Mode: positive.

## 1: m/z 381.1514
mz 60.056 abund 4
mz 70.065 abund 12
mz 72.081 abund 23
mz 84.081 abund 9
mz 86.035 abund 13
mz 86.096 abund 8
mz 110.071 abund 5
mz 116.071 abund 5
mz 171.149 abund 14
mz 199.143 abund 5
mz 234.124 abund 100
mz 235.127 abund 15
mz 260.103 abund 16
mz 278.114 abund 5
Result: Fragments with one fitting formula: 86.096 C5H12N+, 84.081 C5H10N+, 72.081 C4H10N+, 70.065 C4H8N+. No confident formula. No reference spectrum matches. Eluted at 1.6 min.

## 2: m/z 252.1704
mz 70.065 abund 13 <C4H8N+>
mz 72.081 abund 13 <C4H10N+>
mz 84.081 abund 14 <C5H10N+>
mz 86.097 abund 28 <C5H12N+>
mz 104.107 abund 22 <C5H14NO+>
mz 120.081 abund 9 <C8H10N+>
mz 134.096 abund 27 <C9H12N+>
mz 151.123 abund 17 <C9H15N2+>
mz 192.150 abund 36 <C11H18N3+>
mz 193.133 abund 11 <C11H17N2O+>
mz 210.160 abund 100 <C11H20N3O+>
mz 211.163 abund 11
mz 234.124 abund 23
mz 252.170 abund 27 <C13H22N3O2+ precursor>
Result: Likely formula C13H21N3O2 ([M+H]+, ion C13H22N3O2+). This scan alone may not settle the call. Eluted at 1.7 min.

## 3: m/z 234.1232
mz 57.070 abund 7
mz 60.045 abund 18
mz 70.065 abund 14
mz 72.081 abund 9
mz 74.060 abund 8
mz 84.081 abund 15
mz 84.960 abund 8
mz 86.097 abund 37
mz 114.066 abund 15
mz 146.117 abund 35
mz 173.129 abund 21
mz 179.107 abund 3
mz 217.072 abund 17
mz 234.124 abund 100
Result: Fragments with one fitting formula: 86.097 C5H12N+, 84.081 C5H10N+, 74.060 C3H8NO+, 72.081 C4H10N+, 70.065 C4H8N+, 60.045 C2H6NO+, 57.070 C4H9+. No confident formula. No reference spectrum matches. Eluted at 1.6 min.

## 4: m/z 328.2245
mz 70.065 abund 28 <C4H8N+>
mz 72.081 abund 34 <C4H10N+>
mz 84.045 abund 4
mz 84.081 abund 11 <C5H10N+>
mz 86.097 abund 76 <C5H12N+>
mz 87.100 abund 4
mz 116.071 abund 100 <C5H10NO2+>
mz 117.074 abund 5
mz 129.102 abund 5 <C6H13N2O+>
mz 185.165 abund 59 <C10H21N2O+>
mz 186.168 abund 6
mz 213.160 abund 20 <C11H21N2O2+>
mz 264.017 abund 4
mz 282.029 abund 4
Result: [M+H]+ of C16H29N3O4; a weak lead is Leu-Val-Pro, CC(C)CC(N)C(=O)NC(C(=O)N1CCCC1C(=O)O)C(C)C or something close to it. Eluted at 1.6 min.
Structure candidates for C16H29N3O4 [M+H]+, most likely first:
- Ile-Val-Pro, CCC(C)C(N)C(=O)NC(C(=O)N1CCCC1C(=O)O)C(C)C: 0.10
- Val-Ile-Pro, CCC(C)C(NC(=O)C(N)C(C)C)C(=O)N1CCCC1C(=O)O: 0.08
- Leu-Val-Pro, CC(C)CC(N)C(=O)NC(C(=O)N1CCCC1C(=O)O)C(C)C: 0.06
- Val-Leu-Pro, CC(C)CC(NC(=O)C(N)C(C)C)C(=O)N1CCCC1C(=O)O: 0.04
- not listed: 0.72

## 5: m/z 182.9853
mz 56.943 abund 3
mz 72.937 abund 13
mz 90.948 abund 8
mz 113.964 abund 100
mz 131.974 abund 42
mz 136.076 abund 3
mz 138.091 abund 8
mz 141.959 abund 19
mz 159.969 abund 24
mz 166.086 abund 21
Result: Likely inorganic or metal-containing ion. Eluted at 1.6 min.

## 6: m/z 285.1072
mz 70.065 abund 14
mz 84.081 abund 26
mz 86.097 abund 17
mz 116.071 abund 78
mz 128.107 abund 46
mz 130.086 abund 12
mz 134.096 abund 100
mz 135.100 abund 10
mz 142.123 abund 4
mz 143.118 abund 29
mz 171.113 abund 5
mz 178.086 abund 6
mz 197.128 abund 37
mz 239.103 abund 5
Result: Ranked ion formulas (unconfirmed): C12H17N2O6+ (93% of fragment height). If right, neutral C12H16N2O6, [M+H]+. Assuming C12H17N2O6+: fragment formulas: 239.103 C11H15N2O4+, 197.128 C10H17N2O2+, 178.086 C10H12NO2+, 171.113 C8H15N2O2+, 134.096 C9H12N+, 130.086 C6H12NO2+, 128.107 C7H14NO+, 116.071 C5H10NO2+, 86.097 C5H12N+, 84.081 C5H10N+, 70.065 C4H8N+. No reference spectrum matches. Eluted at 1.6 min.

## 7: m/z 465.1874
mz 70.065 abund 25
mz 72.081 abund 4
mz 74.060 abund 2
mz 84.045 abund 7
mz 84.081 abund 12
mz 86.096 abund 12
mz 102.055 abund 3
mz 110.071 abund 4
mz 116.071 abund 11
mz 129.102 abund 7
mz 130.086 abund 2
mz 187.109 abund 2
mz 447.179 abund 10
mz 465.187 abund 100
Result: Mass differences fit H2O to 447.179. Ranked ion formulas (unconfirmed): C22H29N2O9+ (85% of fragment height); C23H25N6O5+ (93% of fragment height). If right, neutral C22H28N2O9, [M+H]+. Assuming C22H29N2O9+: fragments: 447.179 C22H27N2O8+, 187.109 C8H15N2O3+, 130.086 C6H12NO2+, 129.102 C6H13N2O+, 116.071 C5H10NO2+, 102.055 C4H8NO2+, 86.096 C5H12N+, 84.081 C5H10N+, 84.045 C4H6NO+, 74.060 C3H8NO+, 72.081 C4H10N+, 70.065 C4H8N+. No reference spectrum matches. Eluted at 1.6 min.

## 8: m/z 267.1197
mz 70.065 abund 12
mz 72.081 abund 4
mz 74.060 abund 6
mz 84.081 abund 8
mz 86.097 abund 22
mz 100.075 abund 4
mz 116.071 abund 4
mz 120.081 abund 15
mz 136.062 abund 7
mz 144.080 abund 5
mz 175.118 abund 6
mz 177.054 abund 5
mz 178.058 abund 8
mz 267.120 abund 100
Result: Fragments with one fitting formula: 144.080 C10H10N+, 120.081 C8H10N+, 116.071 C5H10NO2+, 84.081 C5H10N+, 74.060 C3H8NO+, 72.081 C4H10N+, 70.065 C4H8N+. No confident formula. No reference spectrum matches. Eluted at 1.6 min.

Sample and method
Organism or sample type: Mus musculus
Mass spectrometer: Q Exactive
Preparation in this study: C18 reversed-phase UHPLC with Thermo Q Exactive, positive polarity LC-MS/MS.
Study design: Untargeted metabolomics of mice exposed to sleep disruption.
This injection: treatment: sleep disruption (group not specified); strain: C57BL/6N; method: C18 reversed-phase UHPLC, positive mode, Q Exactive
Title: ONR MouseStudy
Tags: Sleep disruption
